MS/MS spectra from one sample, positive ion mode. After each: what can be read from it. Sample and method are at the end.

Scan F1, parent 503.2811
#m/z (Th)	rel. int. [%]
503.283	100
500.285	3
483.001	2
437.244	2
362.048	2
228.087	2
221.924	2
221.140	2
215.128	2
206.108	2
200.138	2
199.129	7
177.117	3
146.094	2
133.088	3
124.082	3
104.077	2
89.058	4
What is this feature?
Tentative composition C23H44NaO10+. Another ion of the same compound would help confirm this. RT = 4.0 min

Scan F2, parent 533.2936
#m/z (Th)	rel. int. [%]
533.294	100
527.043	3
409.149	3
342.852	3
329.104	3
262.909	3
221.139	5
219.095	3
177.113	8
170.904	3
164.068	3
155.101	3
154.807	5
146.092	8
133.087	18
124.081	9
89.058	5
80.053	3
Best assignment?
Tentative composition C26H45O11+. A better scan would help confirm this. RT = 4.0 min

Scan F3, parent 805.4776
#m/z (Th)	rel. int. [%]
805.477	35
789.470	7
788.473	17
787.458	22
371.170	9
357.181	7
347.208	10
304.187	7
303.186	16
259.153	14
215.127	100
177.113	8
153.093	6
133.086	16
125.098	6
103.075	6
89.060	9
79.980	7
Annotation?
Tentative composition C37H73O18+. A better scan would help confirm this. (p = 0.67). RT = 4.0 min.
Structure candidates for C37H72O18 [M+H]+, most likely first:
- O=C(O)CCCCCCCC(=O)OCCOCCOCCOCCOCCOCCOCCOCCOCCOCCOCCOCCOCCOCCO (in silico), p=0.10
- other, p=0.90

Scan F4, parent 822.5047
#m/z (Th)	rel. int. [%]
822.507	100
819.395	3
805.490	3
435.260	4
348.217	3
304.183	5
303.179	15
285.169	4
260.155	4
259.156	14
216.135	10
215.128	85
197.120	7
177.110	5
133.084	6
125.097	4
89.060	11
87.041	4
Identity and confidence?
Fragment formulas: 303.179 C15H27O6+, 285.169 C15H25O5+, 215.128 C11H19O4+, 89.060 C4H9O2+. Ion C37H76NO18+, likely [M+NH4]+ of C37H72O18; structure open. (p = 0.87). RT = 4.1 min.
Structure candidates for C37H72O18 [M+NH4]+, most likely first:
- O=C(O)CCCCCCCC(=O)OCCOCCOCCOCCOCCOCCOCCOCCOCCOCCOCCOCCOCCOCCO (in silico), p=0.19
- other, p=0.81

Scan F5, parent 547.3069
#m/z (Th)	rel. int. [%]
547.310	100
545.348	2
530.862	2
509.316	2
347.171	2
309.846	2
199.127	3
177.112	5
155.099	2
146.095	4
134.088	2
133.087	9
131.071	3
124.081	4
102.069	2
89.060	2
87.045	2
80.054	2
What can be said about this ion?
Low-mass fragments fit 146.095 C10H12N+, 131.071 C6H11O3+, 87.045 C4H7O2+. RT = 4.1 min

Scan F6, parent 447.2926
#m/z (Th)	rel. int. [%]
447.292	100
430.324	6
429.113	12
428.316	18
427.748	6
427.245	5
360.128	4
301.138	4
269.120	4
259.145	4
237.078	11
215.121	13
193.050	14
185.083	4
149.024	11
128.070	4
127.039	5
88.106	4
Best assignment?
Tentative composition C21H44NaO8+. Another ion of the same compound would help confirm this. RT = 4.1 min

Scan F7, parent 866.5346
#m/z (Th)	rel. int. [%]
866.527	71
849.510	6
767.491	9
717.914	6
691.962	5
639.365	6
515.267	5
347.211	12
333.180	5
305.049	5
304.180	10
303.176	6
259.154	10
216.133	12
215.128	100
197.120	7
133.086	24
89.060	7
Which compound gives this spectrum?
Ion C39H80NO19+, likely [M+NH4]+ of C39H76O19; structure open. A better scan would help confirm this. (p = 0.88). RT = 4.1 min.
Structure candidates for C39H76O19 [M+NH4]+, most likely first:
- O=C(O)CCCCCCCC(=O)OCCOCCOCCOCCOCCOCCOCCOCCOCCOCCOCCOCCOCCOCCOCCO (in silico), p=0.17
- other, p=0.83

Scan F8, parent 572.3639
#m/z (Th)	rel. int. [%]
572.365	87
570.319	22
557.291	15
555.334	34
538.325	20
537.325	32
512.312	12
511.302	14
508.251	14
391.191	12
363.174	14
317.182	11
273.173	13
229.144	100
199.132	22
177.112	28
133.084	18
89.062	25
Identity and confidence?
Tentative composition C26H54NO12+. A better scan would help confirm this. RT = 4.1 min

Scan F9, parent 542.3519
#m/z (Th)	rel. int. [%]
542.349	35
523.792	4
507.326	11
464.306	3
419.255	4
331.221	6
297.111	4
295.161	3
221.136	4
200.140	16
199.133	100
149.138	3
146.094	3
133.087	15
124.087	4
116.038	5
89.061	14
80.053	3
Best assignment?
Tentative composition C25H52NO11+. A better scan would help confirm this. (p = 0.80). RT = 4.1 min

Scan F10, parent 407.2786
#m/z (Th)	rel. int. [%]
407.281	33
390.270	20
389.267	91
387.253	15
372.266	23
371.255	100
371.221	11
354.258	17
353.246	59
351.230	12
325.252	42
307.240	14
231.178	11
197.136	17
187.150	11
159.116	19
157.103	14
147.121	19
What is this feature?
Ion formula C24H39O5+; adduct and structure open. A better scan would help confirm this. (p = 0.98). RT = 4.1 min.
Structure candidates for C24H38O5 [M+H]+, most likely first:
- 3-alpha-7-beta-12-keto, CC(CCC(=O)O)C1CCC2C3C(O)CC4CC(O)CCC4(C)C3CC(=O)C12C, p=0.06
- 3alpha,12beta-Dihydroxy-11-oxo-5beta-cholan-24-oic Acid, CC(CCC(=O)O)C1CCC2C3CCC4CC(O)CCC4(C)C3C(=O)C(O)C12C, p=0.04
- 7-Ketodeoxycholic acid, CC(CCC(=O)O)C1CCC2C3C(=O)CC4CC(O)CCC4(C)C3CC(O)C12C, p=0.03
- other, p=0.87

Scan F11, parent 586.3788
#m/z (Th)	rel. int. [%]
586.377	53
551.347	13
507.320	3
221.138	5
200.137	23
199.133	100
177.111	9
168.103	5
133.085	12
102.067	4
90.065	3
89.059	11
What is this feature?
Ion C27H56NO12+, likely [M+NH4]+ of C27H52O12; structure open. A better scan would help confirm this. (p = 0.74). RT = 4.1 min

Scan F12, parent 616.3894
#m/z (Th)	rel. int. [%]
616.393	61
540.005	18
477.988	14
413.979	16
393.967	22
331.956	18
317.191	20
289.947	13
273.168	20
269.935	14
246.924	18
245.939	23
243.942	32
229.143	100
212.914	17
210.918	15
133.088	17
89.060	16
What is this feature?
Tentative composition C28H58NO13+. A better scan would help confirm this. Some main peaks are unassigned, so the spectrum may be mixed. RT = 4.1 min

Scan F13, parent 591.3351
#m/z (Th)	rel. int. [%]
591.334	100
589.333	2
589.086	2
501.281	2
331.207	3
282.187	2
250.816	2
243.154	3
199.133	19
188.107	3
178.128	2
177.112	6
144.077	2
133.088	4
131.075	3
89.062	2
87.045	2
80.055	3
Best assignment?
Low-mass fragments fit 87.045 C4H7O2+. RT = 4.1 min

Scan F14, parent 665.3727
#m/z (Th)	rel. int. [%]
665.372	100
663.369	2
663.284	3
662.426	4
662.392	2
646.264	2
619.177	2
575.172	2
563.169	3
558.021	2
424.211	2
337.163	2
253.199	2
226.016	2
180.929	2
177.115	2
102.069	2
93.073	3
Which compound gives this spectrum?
Ion formula C30H58NaO14+; adduct and structure open. Another ion of the same compound would help confirm this. RT = 4.1 min

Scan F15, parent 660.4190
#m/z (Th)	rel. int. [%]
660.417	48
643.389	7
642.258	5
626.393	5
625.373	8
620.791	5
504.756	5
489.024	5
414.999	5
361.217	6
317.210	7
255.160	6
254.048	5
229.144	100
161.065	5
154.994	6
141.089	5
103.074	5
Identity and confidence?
Ion C30H62NO14+, likely [M+NH4]+ of C30H58O14; structure open. A better scan would help confirm this. (p = 0.88). RT = 4.1 min.
Structure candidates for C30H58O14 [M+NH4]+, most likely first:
- O=C(CCCCCCCCC(=O)OCCOCCOCCOCCOCCO)OCCOCCOCCOCCOCCO (in silico), p=0.09
- O=C(O)CCCCCCCCC(=O)OCCOCCOCCOCCOCCOCCOCCOCCOCCOCCO (in silico), p=0.04
- other, p=0.87

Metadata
Organism: Homo sapiens
Acquired on: maXis impact HD
Sample: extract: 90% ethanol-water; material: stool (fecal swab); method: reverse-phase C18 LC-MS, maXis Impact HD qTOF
Title: American Gut Phase 1 - Metabolomics
